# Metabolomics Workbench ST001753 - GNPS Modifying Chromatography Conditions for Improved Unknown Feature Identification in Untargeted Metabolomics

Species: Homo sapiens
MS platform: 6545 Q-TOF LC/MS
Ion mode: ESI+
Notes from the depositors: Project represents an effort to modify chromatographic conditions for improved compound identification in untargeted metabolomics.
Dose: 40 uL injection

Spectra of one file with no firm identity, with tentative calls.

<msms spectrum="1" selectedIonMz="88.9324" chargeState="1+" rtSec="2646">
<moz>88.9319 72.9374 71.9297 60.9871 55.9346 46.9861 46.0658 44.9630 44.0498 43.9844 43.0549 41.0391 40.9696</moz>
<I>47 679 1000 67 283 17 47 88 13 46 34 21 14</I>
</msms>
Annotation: Reads as inorganic or metal-containing ion. (p = 0.80)

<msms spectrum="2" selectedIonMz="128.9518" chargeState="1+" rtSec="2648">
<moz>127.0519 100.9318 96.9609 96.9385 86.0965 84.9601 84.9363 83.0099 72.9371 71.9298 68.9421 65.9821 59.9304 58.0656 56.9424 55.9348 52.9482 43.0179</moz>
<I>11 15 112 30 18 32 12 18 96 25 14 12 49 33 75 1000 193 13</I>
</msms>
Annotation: Reads as inorganic or metal-containing ion. (p = 0.80)

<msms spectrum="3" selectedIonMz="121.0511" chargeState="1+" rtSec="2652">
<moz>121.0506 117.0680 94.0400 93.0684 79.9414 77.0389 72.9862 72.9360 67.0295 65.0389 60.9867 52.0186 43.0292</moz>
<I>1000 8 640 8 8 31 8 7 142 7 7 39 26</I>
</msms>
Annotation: Neutral losses: HCN to 94.0400. Assigned ions: 94.0400 C4H4N3+, 67.0295 C3H3N2+, 52.0186 C3H2N+. Likely Purine, c1ncc2nc[nH]c2n1 (C5H4N4, [M+H]+). (p = 0.86).
Candidates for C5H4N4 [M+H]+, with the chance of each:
- Purine, c1ncc2nc[nH]c2n1 86%
- not listed 14%

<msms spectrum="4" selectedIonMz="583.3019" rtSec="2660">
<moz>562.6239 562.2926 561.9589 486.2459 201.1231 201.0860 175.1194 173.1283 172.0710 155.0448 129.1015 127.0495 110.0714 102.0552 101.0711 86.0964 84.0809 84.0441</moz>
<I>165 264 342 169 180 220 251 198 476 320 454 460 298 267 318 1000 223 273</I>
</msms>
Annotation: Small ions: 172.0710 C6H10N3O3+, 155.0448 C6H7N2O3+, 110.0714 C5H8N3+, 101.0711 C4H9N2O+, 86.0964 C5H12N+.

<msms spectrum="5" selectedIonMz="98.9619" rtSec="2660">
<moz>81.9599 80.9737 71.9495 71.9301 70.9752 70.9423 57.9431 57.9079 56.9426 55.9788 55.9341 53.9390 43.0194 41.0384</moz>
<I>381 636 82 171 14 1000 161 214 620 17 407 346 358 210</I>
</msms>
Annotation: Reads as inorganic or metal-containing ion. (p = 0.80)

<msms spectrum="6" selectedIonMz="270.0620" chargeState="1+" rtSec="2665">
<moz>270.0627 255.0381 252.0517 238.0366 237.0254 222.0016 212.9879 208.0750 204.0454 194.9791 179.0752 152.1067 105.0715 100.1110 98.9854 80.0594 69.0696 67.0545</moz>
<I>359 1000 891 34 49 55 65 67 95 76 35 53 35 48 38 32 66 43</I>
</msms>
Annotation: Neutral losses: H2O to 252.0517. Small ions: 69.0696 C5H9+. Tentative formulas, best first: C12H16NO2S2+ (45% of fragment height). Top candidate: [M+H]+ of C12H15NO2S2.

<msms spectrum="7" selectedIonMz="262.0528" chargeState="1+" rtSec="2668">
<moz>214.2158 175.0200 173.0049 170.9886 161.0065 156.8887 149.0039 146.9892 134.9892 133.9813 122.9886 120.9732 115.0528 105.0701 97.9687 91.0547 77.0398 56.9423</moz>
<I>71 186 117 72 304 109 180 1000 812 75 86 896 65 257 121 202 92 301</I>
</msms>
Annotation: Reads as iron adduct ion (FeC12H16NO2+). (p = 0.82)

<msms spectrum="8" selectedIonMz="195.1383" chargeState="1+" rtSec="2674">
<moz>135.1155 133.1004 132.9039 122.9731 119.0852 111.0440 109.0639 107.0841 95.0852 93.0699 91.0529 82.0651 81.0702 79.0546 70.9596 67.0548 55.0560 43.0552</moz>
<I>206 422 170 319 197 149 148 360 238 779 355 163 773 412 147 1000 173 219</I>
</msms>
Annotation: Neutral losses: C2H4O2 to 135.1155. Ion C12H19O2+, likely [M+H]+ of C12H18O2; structure open. Class: Lactones. (p = 0.77)

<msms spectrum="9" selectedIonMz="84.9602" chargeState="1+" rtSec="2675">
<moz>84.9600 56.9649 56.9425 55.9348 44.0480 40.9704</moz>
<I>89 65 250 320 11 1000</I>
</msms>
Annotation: Reads as inorganic or metal-containing ion. (p = 0.80)

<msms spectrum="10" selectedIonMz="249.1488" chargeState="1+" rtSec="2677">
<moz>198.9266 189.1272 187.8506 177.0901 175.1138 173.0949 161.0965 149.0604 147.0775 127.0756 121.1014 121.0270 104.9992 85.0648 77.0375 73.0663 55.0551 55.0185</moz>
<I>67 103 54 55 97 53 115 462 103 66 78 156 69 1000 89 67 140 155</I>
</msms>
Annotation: Neutral losses: C2H4O2 to 189.1272. Fragment formulas: 149.0604 C9H9O2+, 85.0648 C5H9O+. Ion C15H21O3+, likely [M+H]+ of C15H20O3; structure open. (p = 0.79).
Candidates, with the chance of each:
- CC(C)CC(=O)CC1(C)C=CC(c2ccoc2)O1 as [M+H]+ 5%
- Athanagrandione, CC(C)CC(=O)CC(C)(O)CCC(=O)c1ccoc1 as [M+H-H2O]+ 5%
- not listed 90%

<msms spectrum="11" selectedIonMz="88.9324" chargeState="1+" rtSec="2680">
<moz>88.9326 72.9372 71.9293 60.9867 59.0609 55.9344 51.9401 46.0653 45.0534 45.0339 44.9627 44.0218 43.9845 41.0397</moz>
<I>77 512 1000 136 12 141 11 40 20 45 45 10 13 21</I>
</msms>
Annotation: Reads as inorganic or metal-containing ion. (p = 0.80)

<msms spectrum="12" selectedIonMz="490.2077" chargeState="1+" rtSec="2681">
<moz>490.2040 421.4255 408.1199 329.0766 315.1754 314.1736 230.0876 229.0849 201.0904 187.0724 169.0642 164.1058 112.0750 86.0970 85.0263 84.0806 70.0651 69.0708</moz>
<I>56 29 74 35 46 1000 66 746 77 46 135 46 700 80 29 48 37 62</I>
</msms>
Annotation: Neutral losses: C6H8O6 to 314.1736. Peaks explained: 229.0849 C14H13O3+, 169.0642 C12H9O+, 112.0750 C6H10NO+. Ion C25H32NO9+, likely [M+H]+ of C25H31NO9; structure open. (p = 0.87).
Candidates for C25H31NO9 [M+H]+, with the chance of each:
- COc1cc(C=CC=CC=CC(=O)N2CCCCC2)ccc1OC1OC(C(=O)O)C(O)C(O)C1O (in silico) 15%
- not listed 85%

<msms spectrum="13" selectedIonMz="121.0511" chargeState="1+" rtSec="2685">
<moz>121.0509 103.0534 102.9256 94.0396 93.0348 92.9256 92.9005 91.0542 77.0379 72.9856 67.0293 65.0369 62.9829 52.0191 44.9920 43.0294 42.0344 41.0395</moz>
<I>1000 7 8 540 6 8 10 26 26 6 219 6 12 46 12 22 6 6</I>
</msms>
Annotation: Neutral losses: HCN to 94.0396. Likely Purine, c1ncc2nc[nH]c2n1 (C5H4N4, [M+H]+). (p = 0.85).
Candidates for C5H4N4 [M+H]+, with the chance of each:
- Purine, c1ncc2nc[nH]c2n1 85%
- not listed 15%

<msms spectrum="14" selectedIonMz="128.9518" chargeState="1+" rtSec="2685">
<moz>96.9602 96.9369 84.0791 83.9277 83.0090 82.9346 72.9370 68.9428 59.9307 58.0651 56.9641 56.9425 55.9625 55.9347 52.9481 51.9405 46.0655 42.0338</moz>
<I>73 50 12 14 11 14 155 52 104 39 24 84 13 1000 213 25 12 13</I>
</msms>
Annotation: Reads as inorganic or metal-containing ion. (p = 0.80)

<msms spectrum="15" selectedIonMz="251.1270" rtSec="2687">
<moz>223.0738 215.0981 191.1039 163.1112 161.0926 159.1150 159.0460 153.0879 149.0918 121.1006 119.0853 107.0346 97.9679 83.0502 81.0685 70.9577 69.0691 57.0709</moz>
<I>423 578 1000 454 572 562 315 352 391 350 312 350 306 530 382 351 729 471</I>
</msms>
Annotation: Neutral losses: C5H8O4 to 119.0853. Small ions: 163.1112 C11H15O+, 121.1006 C9H13+, 119.0853 C9H11+.

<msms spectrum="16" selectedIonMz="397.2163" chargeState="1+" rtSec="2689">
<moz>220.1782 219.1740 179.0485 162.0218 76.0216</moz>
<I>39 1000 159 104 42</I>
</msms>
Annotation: Ion formula probably C20H33N2O4S+. Class: Carboxylic acids and derivatives. (p = 0.58)

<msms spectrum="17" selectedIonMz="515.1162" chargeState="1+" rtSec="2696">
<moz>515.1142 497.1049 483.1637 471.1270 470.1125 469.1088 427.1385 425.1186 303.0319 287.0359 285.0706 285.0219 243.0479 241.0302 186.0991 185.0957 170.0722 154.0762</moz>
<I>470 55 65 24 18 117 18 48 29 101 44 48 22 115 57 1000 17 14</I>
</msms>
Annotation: Neutral losses: CH2O2 to 469.1088.

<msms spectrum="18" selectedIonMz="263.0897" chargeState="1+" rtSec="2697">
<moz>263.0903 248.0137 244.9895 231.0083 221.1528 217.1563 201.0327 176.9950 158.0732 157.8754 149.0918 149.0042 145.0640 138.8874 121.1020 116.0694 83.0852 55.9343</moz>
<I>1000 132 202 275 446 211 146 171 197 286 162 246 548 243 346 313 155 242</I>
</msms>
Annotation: Small ions: 149.0918 C5H13N2O3+, 83.0852 C6H11+.

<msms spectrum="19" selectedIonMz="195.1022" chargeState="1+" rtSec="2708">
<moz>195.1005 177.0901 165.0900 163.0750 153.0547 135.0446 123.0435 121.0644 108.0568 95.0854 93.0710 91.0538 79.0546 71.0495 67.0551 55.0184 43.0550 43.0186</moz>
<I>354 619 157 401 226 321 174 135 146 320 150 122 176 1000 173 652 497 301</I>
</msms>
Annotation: Neutral losses: H2O to 177.0901, CH2O to 165.0900, CH4O to 163.0750, C3H6 to 153.0547. Ion C11H15O3+, likely [M+H]+ of C11H14O3; structure open. (p = 0.85)

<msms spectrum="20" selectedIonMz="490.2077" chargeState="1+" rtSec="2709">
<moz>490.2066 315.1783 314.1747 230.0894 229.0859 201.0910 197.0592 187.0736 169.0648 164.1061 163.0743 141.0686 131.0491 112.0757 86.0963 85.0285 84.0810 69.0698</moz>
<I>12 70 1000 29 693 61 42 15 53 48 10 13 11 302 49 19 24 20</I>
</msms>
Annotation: Neutral losses: C6H8O6 to 314.1747. Main product ions: 314.1747 C19H24NO3+, 229.0859 C14H13O3+, 201.0910 C13H13O2+, 169.0648 C12H9O+, 112.0757 C6H10NO+, 86.0963 C5H12N+. Ion C25H32NO9+, likely [M+H]+ of C25H31NO9; structure open. Class: Organooxygen compounds. (p = 0.89).
Candidates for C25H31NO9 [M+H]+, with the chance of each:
- COc1cc(C=CC=CC=CC(=O)N2CCCCC2)ccc1OC1OC(C(=O)O)C(O)C(O)C1O (in silico) 15%
- not listed 85%

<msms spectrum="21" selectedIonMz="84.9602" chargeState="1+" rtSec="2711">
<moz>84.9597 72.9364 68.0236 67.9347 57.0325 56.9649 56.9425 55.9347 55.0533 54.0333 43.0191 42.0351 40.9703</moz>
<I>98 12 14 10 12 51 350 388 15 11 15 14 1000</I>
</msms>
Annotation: Reads as inorganic or metal-containing ion. (p = 0.80)

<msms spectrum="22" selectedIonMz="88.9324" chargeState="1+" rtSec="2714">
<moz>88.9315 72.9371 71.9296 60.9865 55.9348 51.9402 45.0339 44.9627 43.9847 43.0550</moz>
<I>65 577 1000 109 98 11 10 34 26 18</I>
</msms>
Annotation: Reads as inorganic or metal-containing ion. (p = 0.80)

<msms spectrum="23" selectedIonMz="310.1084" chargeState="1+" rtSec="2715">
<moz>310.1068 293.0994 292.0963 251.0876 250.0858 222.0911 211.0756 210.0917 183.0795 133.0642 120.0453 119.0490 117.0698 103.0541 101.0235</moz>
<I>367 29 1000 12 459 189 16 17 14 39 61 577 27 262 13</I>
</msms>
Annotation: Neutral losses: H2O to 292.0963, C2H4O2 to 250.0858. [M+H]+ of C18H15NO4; best candidate, uncertain: O=C(O)CCc1nc(-c2ccc(O)cc2)c(-c2ccccc2)o1. Class: Azoles. (p = 0.54).
Candidates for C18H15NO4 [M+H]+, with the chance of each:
- O=C(O)CCc1nc(-c2ccc(O)cc2)c(-c2ccccc2)o1 54%
- O=C(O)CCc1nc(-c2ccccc2)c(-c2ccc(O)cc2)o1 11%
- not listed 35%

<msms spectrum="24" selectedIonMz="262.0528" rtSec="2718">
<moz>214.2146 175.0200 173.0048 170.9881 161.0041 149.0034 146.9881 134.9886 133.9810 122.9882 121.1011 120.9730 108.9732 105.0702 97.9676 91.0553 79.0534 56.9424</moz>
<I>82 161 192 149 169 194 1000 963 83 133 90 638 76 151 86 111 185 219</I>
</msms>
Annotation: Reads as iron adduct ion (FeC12H16NO2+). (p = 0.82)

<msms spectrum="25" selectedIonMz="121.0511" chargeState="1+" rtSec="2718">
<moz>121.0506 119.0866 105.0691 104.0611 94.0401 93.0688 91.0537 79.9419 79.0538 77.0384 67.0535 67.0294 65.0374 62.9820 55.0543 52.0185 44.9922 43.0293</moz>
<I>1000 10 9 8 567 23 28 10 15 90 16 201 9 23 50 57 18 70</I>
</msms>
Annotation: Neutral losses: HCN to 94.0401. [M+H]+ of C5H4N4; best candidate, uncertain: Purine, c1ncc2nc[nH]c2n1. This spectrum alone may not be enough to confirm it. (p = 0.59).
Candidates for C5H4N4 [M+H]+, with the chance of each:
- Purine, c1ncc2nc[nH]c2n1 59%
- not listed 41%
